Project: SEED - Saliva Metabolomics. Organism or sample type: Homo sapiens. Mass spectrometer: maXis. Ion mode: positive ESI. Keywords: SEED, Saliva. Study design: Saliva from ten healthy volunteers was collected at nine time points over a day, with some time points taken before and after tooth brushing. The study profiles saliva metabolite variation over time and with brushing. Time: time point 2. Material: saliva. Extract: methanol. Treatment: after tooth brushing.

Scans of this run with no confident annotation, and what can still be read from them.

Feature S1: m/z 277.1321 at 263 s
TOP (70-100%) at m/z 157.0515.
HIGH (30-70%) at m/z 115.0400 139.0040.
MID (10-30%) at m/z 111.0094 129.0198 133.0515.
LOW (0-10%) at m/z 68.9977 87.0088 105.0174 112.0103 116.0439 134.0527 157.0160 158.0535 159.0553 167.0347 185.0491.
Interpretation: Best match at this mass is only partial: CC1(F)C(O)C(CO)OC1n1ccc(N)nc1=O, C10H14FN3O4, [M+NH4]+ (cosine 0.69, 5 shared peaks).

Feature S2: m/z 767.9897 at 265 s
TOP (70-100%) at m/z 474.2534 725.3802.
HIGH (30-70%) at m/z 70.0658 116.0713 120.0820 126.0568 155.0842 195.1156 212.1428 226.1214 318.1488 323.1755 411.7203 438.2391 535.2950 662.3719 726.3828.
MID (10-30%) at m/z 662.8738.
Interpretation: Low-mass fragments fit 116.0713 C5H10NO2+, 70.0658 C4H8N+. Commonly read as 70.0658 (proline immonium), though other structures fit.

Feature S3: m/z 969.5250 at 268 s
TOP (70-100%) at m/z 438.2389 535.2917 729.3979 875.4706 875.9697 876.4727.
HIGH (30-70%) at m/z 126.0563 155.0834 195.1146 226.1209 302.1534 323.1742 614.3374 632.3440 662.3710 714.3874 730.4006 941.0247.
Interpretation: Low-mass fragments fit 126.0563 C6H8NO2+.
